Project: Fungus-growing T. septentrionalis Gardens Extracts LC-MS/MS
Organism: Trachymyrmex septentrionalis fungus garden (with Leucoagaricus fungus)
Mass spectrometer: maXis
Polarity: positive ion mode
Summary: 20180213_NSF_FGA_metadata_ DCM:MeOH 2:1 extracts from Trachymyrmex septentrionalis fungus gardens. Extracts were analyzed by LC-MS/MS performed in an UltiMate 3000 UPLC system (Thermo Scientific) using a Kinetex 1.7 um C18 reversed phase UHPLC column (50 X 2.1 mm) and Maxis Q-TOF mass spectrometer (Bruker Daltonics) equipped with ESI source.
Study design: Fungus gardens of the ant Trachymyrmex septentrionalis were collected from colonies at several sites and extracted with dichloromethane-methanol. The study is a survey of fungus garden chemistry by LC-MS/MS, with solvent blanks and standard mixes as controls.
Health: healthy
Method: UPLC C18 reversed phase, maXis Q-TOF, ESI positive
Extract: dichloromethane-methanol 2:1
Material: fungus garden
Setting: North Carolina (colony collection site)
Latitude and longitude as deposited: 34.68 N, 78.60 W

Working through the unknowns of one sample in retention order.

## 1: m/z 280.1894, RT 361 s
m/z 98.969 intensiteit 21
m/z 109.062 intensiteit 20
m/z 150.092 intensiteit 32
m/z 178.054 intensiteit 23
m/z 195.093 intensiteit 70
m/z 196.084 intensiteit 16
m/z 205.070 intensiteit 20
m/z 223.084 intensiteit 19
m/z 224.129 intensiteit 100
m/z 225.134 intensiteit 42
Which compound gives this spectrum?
Tentative composition C16H26NO3+. Much of the strong signal is not assigned to this ion.

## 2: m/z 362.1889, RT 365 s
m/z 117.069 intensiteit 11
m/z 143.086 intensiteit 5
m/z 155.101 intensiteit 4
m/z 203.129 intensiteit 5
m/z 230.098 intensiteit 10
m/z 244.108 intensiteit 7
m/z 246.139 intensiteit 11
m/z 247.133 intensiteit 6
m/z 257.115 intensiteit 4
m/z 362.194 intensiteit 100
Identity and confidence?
By mass alone: 143.086 C11H11+. Formula: undetermined. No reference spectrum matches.

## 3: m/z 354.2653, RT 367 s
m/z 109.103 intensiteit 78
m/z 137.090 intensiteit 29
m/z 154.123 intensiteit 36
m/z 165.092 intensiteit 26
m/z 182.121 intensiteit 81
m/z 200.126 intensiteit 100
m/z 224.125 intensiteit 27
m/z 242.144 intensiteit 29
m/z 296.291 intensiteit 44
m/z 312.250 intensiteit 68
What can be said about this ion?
Ion formula C20H36NO4+; adduct and structure open. A better scan would help confirm this. Much of the strong signal is not assigned to this ion.

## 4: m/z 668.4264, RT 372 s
m/z 231.171 intensiteit 34 C11H23N2O3+
m/z 236.202 intensiteit 21 C15H26NO+
m/z 264.193 intensiteit 40 C11H26N3O4+
m/z 265.206 intensiteit 17
m/z 323.231 intensiteit 40
m/z 333.220 intensiteit 24
m/z 402.245 intensiteit 18 C15H36N3O9+
m/z 420.250 intensiteit 22 C22H34N3O5+
m/z 622.028 intensiteit 100
m/z 623.032 intensiteit 22
What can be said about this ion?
Ion C33H58N5O9+, likely [M+H]+ of C33H57N5O9; structure open. A better scan would help confirm this. (p = 0.70).
Chance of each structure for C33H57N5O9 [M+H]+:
  Stephensiolide F, CCCCCCC=CCCCC(=O)NC1C(=O)NC(CO)C(=O)NC(CO)C(=O)NC(C(C)C)C(=O)NC(C(C)CC)C(=O)OC1C: 24%
  other: 76%

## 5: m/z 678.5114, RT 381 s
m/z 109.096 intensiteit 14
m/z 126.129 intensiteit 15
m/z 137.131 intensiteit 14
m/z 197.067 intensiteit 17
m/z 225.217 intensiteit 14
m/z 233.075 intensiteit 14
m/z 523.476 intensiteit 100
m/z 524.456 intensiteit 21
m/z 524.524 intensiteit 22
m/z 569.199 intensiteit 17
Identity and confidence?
By mass alone: 126.129 C8H16N+. Formula: undetermined. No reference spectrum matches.

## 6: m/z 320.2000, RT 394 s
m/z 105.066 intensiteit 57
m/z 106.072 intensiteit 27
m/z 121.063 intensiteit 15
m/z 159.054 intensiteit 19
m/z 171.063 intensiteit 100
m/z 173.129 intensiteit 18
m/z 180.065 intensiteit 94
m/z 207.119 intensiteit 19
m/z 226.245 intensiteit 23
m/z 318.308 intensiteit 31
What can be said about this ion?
Formula: undetermined. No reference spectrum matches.

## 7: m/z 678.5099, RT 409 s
m/z 95.086 intensiteit 21 C7H11+
m/z 97.100 intensiteit 11
m/z 123.113 intensiteit 21
m/z 137.132 intensiteit 13 C10H17+
m/z 321.256 intensiteit 16
m/z 523.309 intensiteit 12
m/z 523.397 intensiteit 18
m/z 523.489 intensiteit 100
m/z 524.467 intensiteit 28 C32H62NO4+
m/z 524.498 intensiteit 32
What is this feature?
Ion formula C36H73NO8P+; adduct and structure open. Class: Glycerophospholipids. A better scan would help confirm this. (p = 0.92)

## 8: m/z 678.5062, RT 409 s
m/z 95.085 intensiteit 20 C7H11+
m/z 123.108 intensiteit 14
m/z 123.133 intensiteit 12
m/z 523.463 intensiteit 74
m/z 523.496 intensiteit 100
m/z 524.408 intensiteit 13 C27H59NO6P+
m/z 524.451 intensiteit 33 C35H58NO2+
m/z 524.487 intensiteit 38
m/z 525.475 intensiteit 13
m/z 525.515 intensiteit 18
Annotation?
Ion C36H73NO8P+, likely [M+H]+ of C36H72NO8P; structure open. Class: Glycerophospholipids. (p = 0.75)

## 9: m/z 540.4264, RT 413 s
m/z 102.090 intensiteit 9
m/z 123.112 intensiteit 11
m/z 283.261 intensiteit 38
m/z 284.269 intensiteit 8
m/z 340.320 intensiteit 100 C21H42NO2+
m/z 341.324 intensiteit 21
m/z 342.329 intensiteit 4
m/z 366.343 intensiteit 4
m/z 540.425 intensiteit 17 precursor
Which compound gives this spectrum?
Tentative composition C31H58NO6+. A better scan would help confirm this. (p = 0.79)

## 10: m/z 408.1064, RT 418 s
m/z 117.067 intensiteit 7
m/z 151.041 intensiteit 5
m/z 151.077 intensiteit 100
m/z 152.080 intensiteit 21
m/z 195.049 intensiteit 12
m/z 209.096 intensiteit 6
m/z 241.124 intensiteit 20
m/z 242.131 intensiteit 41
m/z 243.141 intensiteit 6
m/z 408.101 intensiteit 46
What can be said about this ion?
Tentative formulas, best first: C14H22N3O9S+ (93% of fragment height). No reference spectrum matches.

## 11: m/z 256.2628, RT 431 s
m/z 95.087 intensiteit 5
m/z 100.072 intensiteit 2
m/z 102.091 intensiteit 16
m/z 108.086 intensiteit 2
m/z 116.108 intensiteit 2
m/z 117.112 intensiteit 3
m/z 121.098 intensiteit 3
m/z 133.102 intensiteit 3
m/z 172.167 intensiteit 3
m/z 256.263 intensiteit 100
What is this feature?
Ion C16H34NO+, likely [M+H]+ of C16H33NO; structure open.

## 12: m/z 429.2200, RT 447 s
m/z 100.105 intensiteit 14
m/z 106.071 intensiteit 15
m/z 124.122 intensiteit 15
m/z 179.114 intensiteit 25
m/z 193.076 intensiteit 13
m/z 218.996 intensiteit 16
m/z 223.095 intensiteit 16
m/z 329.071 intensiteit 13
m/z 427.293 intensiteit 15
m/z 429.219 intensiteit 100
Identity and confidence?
Tentative composition C30H30NaO+. Another ion of the same compound would help confirm this. Much of the strong signal is not assigned to this ion.

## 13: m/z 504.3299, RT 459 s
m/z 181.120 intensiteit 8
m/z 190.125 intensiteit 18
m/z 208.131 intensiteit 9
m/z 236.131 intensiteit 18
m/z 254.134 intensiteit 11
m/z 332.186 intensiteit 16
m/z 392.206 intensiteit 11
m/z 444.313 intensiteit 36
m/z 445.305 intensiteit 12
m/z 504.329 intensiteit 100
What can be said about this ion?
Ion formula C27H47NNaO6+; adduct and structure open. A better scan would help confirm this.

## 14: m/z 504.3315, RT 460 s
m/z 102.091 intensiteit 23 C5H12NO+
m/z 163.111 intensiteit 35
m/z 190.120 intensiteit 57 C10H17NNaO+
m/z 208.133 intensiteit 27 C12H18NO2+
m/z 236.134 intensiteit 76
m/z 332.174 intensiteit 33
m/z 333.188 intensiteit 27
m/z 392.204 intensiteit 21 C19H31NNaO6+
m/z 444.310 intensiteit 100
m/z 445.319 intensiteit 56
What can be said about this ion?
Ion C27H47NNaO6+, likely [M+Na]+ of C27H47NO6; structure open. A better scan would help confirm this. (p = 0.74)

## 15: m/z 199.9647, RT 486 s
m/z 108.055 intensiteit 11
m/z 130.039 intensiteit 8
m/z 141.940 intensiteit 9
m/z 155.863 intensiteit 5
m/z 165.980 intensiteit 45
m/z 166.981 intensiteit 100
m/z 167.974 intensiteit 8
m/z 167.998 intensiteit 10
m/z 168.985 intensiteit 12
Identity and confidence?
Tentative composition C7H6NS3+. A better scan would help confirm this. Much of the strong signal is not assigned to this ion.

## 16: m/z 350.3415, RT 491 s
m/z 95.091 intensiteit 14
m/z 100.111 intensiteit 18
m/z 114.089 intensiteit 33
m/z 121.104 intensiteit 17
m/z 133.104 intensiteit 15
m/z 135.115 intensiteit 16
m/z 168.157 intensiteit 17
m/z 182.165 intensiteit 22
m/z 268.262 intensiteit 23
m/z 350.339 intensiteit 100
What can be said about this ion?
By mass alone: 100.111 C6H14N+. Formula: undetermined. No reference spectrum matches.

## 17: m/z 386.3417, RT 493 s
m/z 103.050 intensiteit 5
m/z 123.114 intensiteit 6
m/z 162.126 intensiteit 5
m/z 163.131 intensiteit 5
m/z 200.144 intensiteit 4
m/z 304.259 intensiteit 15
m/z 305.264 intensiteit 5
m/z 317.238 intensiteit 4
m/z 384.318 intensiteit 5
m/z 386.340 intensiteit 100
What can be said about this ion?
Tentative composition C26H44NO+. A better scan would help confirm this.

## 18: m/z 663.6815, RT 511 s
m/z 199.964 intensiteit 5
m/z 270.280 intensiteit 13 C17H36NO+
m/z 312.327 intensiteit 100 C20H42NO+
m/z 313.332 intensiteit 29
m/z 314.332 intensiteit 4
m/z 352.357 intensiteit 51 C23H46NO+
m/z 353.363 intensiteit 12
What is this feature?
Tentative composition C43H87N2O2+. (p = 0.72)

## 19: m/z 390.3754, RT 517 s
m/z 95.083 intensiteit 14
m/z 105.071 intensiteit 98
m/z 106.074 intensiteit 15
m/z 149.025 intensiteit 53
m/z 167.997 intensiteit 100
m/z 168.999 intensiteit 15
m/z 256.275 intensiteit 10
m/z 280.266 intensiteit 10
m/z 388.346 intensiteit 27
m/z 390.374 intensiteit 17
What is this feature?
By mass alone: 105.071 C8H9+. Formula: undetermined. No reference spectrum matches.

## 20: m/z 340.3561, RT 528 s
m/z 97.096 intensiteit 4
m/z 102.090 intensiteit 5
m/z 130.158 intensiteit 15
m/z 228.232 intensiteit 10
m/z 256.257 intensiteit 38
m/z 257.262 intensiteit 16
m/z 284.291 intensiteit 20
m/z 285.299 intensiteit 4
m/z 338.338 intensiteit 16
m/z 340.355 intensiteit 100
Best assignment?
Ion formula C22H46NO+; adduct and structure open. A better scan would help confirm this.

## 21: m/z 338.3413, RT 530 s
m/z 167.992 intensiteit 7
m/z 224.125 intensiteit 5
m/z 256.264 intensiteit 100 C16H34NO+ (loss of C6H10)
m/z 257.265 intensiteit 16
m/z 284.298 intensiteit 10
m/z 338.340 intensiteit 43 precursor
What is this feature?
Ion C22H44NO+, likely [M+H]+ of C22H43NO; structure open. (p = 0.89).
Chance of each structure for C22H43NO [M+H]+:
  N-cyclohexylhexadecanamide, CCCCCCCCCCCCCCCC(=O)NC1CCCCC1: 28%
  other: 72%

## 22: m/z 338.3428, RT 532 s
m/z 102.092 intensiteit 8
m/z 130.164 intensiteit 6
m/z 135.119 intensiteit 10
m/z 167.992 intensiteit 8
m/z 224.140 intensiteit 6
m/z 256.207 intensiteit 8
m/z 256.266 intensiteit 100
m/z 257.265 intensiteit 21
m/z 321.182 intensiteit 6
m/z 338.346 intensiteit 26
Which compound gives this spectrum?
Tentative composition C22H44NO+. Much of the strong signal is not assigned to this ion.

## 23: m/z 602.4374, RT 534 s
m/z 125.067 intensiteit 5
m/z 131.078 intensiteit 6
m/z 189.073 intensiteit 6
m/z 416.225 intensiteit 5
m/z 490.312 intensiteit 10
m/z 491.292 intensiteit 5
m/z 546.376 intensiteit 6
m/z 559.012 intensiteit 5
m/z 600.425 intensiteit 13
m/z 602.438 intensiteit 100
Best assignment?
Tentative composition C34H61NNaO6+. A better scan would help confirm this.

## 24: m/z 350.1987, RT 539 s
m/z 136.068 intensiteit 12
m/z 137.133 intensiteit 9 C10H17+
m/z 167.994 intensiteit 100 C7H6NS2+
m/z 185.148 intensiteit 9
m/z 231.127 intensiteit 10
m/z 232.113 intensiteit 9
m/z 235.125 intensiteit 11
m/z 270.279 intensiteit 14
m/z 324.137 intensiteit 13
m/z 335.243 intensiteit 9
Identity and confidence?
Tentative composition C20H32NS2+. A better scan would help confirm this. (p = 0.64).
Chance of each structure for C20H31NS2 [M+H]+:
  2-(2-pentyloctylsulfanyl)-1,3-benzothiazole, CCCCCCC(CCCCC)CSc1nc2ccccc2s1: 14%
  other: 86%

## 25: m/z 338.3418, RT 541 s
m/z 95.078 intensiteit 5
m/z 96.093 intensiteit 6
m/z 121.092 intensiteit 5
m/z 128.132 intensiteit 5
m/z 167.991 intensiteit 62
m/z 168.993 intensiteit 9
m/z 170.012 intensiteit 5
m/z 242.172 intensiteit 16
m/z 256.262 intensiteit 100 C16H34NO+ (loss of C6H10)
m/z 257.265 intensiteit 20
Identity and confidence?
Tentative composition C22H44NO+. (p = 0.85)

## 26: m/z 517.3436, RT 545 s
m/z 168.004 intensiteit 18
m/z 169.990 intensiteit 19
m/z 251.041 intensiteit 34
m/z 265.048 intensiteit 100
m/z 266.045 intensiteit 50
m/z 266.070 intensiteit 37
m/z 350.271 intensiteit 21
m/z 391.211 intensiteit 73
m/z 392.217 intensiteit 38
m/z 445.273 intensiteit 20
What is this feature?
Tentative composition C31H50O4P+. A better scan would help confirm this. Much of the strong signal is not assigned to this ion.

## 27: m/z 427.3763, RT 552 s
m/z 97.098 intensiteit 10
m/z 111.120 intensiteit 8
m/z 121.100 intensiteit 50
m/z 139.111 intensiteit 100 C9H15O+
m/z 149.091 intensiteit 11
m/z 176.151 intensiteit 9
m/z 185.118 intensiteit 50 C10H17O3+
m/z 186.122 intensiteit 9
m/z 187.130 intensiteit 7
m/z 203.129 intensiteit 68 C10H19O4+
Annotation?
Ion C26H51O4+, likely [M+H]+ of C26H50O4; structure open. Class: Fatty Acyls. (p = 0.87).
Chance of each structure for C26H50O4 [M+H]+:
  Dioctyl sebacate, CCCCCCCCOC(=O)CCCCCCCCC(=O)OCCCCCCCC: 10%
  other: 90%

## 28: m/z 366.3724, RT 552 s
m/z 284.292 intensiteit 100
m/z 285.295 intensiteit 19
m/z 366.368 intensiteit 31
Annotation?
Ion formula C24H48NO+; adduct and structure open. A better scan would help confirm this.

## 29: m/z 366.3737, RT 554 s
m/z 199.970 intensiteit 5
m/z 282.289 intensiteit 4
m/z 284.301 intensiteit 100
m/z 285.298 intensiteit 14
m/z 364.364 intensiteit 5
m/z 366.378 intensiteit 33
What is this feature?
Ion formula C24H48NO+; adduct and structure open. A better scan would help confirm this. Much of the strong signal is not assigned to this ion.

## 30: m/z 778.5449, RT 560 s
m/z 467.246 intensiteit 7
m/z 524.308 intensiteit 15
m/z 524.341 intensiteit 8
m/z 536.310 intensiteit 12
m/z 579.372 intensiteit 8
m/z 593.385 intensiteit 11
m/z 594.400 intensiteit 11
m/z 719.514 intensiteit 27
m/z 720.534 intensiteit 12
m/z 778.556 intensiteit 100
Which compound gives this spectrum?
Formula: undetermined. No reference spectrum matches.

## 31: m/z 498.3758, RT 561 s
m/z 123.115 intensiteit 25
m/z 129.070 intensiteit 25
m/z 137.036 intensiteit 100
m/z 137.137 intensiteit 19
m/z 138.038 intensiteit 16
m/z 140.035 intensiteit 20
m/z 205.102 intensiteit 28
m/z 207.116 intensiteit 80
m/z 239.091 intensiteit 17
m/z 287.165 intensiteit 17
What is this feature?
By mass alone: 129.070 C10H9+. Formula: undetermined. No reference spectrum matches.

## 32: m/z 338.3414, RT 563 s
m/z 95.087 intensiteit 4 C7H11+
m/z 102.094 intensiteit 8
m/z 107.087 intensiteit 6 C8H11+
m/z 256.263 intensiteit 100 C16H34NO+ (loss of C6H10)
m/z 257.226 intensiteit 4
m/z 257.266 intensiteit 17
m/z 336.262 intensiteit 6
m/z 336.328 intensiteit 11
m/z 338.340 intensiteit 12 precursor
What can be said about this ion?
Ion C22H44NO+, likely [M+H]+ of C22H43NO; structure open. A better scan would help confirm this. (p = 0.87).
Chance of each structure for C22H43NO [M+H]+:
  N-cyclohexylhexadecanamide, CCCCCCCCCCCCCCCC(=O)NC1CCCCC1: 31%
  other: 69%

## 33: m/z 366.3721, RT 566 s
m/z 130.157 intensiteit 5
m/z 153.126 intensiteit 4
m/z 199.956 intensiteit 4
m/z 284.245 intensiteit 7
m/z 284.293 intensiteit 100 C18H38NO+ (loss of C6H10)
m/z 285.297 intensiteit 25
m/z 364.360 intensiteit 10
m/z 366.375 intensiteit 20 precursor
Identity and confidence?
[M+H]+ of C24H47NO; probably N-cyclohexyloctadecanamide, CCCCCCCCCCCCCCCCCC(=O)NC1CCCCC1 or a near isomer. A better scan would help confirm this. (p = 0.73).
Chance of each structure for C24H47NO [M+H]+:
  N-cyclohexyloctadecanamide, CCCCCCCCCCCCCCCCCC(=O)NC1CCCCC1: 73%
  other: 27%

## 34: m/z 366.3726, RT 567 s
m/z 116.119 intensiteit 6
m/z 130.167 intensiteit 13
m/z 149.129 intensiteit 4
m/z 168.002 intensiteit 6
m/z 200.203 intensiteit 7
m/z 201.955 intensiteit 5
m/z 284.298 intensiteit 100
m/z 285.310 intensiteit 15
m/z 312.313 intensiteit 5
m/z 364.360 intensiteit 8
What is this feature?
Tentative composition C24H48NO+. Much of the strong signal is not assigned to this ion.
